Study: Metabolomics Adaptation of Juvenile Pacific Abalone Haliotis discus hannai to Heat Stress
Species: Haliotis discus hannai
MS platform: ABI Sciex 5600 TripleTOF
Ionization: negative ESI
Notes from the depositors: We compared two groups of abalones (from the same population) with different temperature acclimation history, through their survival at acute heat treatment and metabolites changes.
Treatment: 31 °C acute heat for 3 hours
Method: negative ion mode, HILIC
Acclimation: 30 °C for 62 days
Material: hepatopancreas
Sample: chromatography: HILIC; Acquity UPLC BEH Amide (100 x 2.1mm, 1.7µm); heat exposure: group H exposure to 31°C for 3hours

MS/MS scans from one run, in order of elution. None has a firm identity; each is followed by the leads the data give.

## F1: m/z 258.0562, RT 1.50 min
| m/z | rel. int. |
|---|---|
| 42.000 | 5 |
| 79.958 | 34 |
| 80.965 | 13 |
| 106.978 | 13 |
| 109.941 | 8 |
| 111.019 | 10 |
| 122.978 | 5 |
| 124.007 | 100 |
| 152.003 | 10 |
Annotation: Tentative formulas, best first: C9H12N3O4S- (score 0.50, explains 74%). The first would be C9H13N3O4S as [M-H]-. Under C9H12N3O4S-: assigned ions: 152.003 C3H6NO4S-, 124.007 C2H6NO3S-, 111.019 C4H3N2O2-, 80.965 HO3S-. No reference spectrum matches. The spectrum may be mixed.

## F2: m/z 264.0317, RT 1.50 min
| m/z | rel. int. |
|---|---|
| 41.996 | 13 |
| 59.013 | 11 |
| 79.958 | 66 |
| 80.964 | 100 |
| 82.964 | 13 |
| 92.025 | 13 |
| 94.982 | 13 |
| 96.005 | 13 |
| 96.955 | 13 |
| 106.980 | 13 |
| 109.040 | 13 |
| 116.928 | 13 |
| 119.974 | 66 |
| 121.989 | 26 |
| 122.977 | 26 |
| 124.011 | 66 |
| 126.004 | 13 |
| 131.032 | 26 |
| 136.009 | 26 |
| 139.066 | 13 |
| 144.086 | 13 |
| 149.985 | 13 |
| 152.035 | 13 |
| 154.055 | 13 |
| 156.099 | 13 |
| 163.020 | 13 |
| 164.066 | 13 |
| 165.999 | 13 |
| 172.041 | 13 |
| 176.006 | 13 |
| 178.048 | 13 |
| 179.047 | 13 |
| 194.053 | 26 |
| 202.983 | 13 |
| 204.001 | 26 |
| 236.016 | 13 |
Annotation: By mass alone: 59.013 C2H3O2-. No confident formula. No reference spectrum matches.

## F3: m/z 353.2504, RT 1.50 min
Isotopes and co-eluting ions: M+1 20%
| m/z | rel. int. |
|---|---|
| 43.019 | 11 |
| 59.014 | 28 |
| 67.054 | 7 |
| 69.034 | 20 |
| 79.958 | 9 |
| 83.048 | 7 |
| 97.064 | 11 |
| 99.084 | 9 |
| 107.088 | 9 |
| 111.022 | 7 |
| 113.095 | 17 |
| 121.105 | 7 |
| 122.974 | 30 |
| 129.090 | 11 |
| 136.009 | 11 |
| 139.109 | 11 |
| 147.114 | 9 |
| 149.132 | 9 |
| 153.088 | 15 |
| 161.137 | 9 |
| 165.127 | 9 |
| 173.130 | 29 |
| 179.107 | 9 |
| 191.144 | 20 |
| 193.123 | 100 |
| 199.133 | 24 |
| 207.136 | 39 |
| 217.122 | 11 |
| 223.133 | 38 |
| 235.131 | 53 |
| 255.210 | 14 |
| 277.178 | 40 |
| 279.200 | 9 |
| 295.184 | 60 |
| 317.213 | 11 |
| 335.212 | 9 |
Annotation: By mass alone: 147.114 C6H15N2O2-, 107.088 C8H11-, 99.084 C6H11O-, 59.014 C2H3O2-, 43.019 C2H3O-. No confident formula. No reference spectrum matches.
